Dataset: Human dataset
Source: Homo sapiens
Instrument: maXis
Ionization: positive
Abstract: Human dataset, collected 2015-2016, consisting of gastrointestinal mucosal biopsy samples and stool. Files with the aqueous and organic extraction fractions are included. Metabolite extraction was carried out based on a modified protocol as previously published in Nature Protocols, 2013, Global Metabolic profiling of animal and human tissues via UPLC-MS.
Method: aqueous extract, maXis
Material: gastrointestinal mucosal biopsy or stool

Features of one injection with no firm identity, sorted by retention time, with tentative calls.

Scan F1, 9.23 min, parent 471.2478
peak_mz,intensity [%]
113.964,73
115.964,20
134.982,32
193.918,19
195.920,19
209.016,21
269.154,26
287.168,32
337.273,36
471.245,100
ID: Best ion formula, uncertain: C22H41NaO7P+. This ion alone may not settle the call.

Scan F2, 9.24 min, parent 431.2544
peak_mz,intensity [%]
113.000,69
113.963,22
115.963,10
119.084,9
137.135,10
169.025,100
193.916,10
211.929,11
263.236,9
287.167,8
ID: Best ion formula, uncertain: C22H40O6P+. This ion alone may not settle the call. Confidence 0.88.
Fragment ions: 263.236 C18H31O+; 169.025 C4H10O5P+; 119.084 C9H11+; 113.000 CH6O4P+

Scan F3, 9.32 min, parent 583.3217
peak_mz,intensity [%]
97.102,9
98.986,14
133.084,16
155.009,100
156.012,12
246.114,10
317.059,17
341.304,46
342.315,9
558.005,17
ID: Best ion formula, uncertain: C27H52O11P+. This scan alone may not settle the call. Confidence 0.75.
Fragment ions: 341.304 C21H41O3+; 155.009 C3H8O5P+; 97.102 C7H13+

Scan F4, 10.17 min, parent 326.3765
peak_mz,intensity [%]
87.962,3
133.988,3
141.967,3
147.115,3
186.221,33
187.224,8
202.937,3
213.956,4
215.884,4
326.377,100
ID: [M]+ of C22H48N; a weak lead is Didecyl-dimethylammonium, CCCCCCCCCC[N+](C)(C)CCCCCCCCCC or something close to it. Confidence 0.58.
Structure candidates for C22H48N [M]+, most likely first: 58% Didecyl-dimethylammonium, CCCCCCCCCC[N+](C)(C)CCCCCCCCCC; 42% none of these
Fragment ions: 326.377 C22H48N+ (precursor); 186.221 C12H28N+

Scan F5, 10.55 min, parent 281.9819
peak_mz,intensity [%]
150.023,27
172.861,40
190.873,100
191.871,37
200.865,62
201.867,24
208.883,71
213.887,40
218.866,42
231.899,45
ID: Likely inorganic or metal-containing ion. This scan alone may not settle the call. Confidence 0.78.

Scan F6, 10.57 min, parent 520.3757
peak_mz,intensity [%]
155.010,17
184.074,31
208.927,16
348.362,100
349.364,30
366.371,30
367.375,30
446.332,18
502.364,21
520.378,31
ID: Best ion formula, uncertain: C27H55NO6P+. This scan alone may not settle the call.

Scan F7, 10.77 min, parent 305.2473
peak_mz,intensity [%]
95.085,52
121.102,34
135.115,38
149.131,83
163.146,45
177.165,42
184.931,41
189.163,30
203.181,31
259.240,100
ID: Composition C20H33O2+; not identified further.

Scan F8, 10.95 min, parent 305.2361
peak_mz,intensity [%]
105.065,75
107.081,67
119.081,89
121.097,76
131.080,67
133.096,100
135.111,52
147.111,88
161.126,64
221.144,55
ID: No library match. Formula: undetermined.

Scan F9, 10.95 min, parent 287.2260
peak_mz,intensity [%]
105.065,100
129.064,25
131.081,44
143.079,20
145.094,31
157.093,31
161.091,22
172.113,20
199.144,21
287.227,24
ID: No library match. Formula: undetermined.

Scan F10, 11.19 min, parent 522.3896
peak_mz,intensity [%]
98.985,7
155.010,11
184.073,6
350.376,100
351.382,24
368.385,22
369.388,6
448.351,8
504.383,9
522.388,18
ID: Tentatively the lipid LPE O-22:1 (C27H56NO6P, [M+H]+). This scan alone may not settle the call. Confidence 0.61.
Fragment ions: 522.388 C27H57NO6P+ (precursor); 504.383 C27H55NO5P+; 448.351 C24H51NO4P+; 368.385 C24H50NO+; 350.376 C24H48N+; 184.073 C5H15NO4P+; 155.010 C3H8O5P+

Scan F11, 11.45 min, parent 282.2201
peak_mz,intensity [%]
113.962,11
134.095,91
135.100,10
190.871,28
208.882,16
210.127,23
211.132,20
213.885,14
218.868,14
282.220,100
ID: Best ion formula, uncertain: C20H28N+.

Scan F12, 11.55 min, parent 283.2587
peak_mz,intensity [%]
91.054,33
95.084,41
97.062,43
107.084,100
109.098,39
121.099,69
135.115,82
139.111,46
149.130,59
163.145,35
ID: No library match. Formula: undetermined.

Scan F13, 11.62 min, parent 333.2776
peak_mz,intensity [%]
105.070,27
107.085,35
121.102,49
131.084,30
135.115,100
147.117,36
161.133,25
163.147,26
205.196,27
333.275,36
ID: Probably FA 22:4, C22H36O2, as [M+H]+. Confidence 0.82.
Fragment ions: 333.275 C22H37O2+ (precursor); 205.196 C15H25+; 163.147 C12H19+; 161.133 C12H17+; 147.117 C11H15+; 135.115 C10H15+; 131.084 C10H11+; 121.102 C9H13+; 107.085 C8H11+; 105.070 C8H9+

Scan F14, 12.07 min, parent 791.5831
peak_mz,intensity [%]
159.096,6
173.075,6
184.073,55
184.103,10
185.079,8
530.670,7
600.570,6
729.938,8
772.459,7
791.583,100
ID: Best ion formula, uncertain: C46H81NO7P+. The selected precursor is its M+1 isotope peak. Confidence 0.56.

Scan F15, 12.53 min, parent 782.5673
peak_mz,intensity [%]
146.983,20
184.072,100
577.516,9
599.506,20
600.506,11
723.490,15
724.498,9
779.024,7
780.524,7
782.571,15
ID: Probably PC 36:4, C44H80NO8P, as [M+H]+. Confidence 0.76.
Fragment ions: 782.571 C44H81NO8P+ (precursor); 723.490 C41H72O8P+; 600.506 C35H71NO4P+; 577.516 C37H69O4+; 184.072 C5H15NO4P+; 146.983 C4H4O4P+

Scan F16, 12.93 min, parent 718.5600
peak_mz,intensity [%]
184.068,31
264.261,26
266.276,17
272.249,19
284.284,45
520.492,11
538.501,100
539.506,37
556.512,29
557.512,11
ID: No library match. Formula: undetermined. Neutral losses: C6H10O5 to 556.512, C6H12O6 to 538.501.

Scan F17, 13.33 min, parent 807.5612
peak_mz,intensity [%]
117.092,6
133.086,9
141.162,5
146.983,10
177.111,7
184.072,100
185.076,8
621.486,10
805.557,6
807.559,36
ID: Best ion formula, uncertain: C45H80N2O8P+. Confidence 0.76.
Fragment ions: 807.559 C45H80N2O8P+ (precursor); 184.072 C5H15NO4P+; 146.983 C4H4O4P+; 141.162 C10H21+; 117.092 C6H13O2+

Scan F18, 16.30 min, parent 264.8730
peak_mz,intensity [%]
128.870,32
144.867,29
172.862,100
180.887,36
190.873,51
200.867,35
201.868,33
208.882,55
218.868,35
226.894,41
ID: Likely inorganic or metal-containing ion. This scan alone may not settle the call. Confidence 0.78.

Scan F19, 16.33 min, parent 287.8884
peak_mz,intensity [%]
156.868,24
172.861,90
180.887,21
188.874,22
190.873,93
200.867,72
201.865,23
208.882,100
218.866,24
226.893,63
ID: Likely inorganic or metal-containing ion. Confidence 0.80.

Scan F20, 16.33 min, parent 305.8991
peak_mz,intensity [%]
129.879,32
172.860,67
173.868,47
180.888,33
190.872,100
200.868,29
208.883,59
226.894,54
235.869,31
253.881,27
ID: Likely inorganic or metal-containing ion. This scan alone may not settle the call. Confidence 0.78.

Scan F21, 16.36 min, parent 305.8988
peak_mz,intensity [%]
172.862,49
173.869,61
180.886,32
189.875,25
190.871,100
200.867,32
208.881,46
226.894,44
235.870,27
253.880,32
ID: Likely inorganic or metal-containing ion. Confidence 0.80.

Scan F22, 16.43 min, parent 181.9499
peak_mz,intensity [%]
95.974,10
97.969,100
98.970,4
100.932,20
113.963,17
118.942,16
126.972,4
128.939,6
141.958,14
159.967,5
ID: Likely inorganic or metal-containing ion. Confidence 0.80.

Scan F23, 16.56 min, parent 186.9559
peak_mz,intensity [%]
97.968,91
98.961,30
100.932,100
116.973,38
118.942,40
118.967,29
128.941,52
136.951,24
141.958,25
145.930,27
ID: Likely inorganic or metal-containing ion. This scan alone may not settle the call. Confidence 0.78.

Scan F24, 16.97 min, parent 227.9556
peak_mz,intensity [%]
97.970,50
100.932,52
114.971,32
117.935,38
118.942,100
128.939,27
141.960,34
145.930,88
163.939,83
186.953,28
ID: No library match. Formula: undetermined. Neutral losses: CH2O2 + H2O to 163.939.

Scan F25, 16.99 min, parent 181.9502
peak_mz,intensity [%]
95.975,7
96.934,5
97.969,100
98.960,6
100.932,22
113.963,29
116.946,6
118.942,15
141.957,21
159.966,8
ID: Likely inorganic or metal-containing ion. Confidence 0.80.
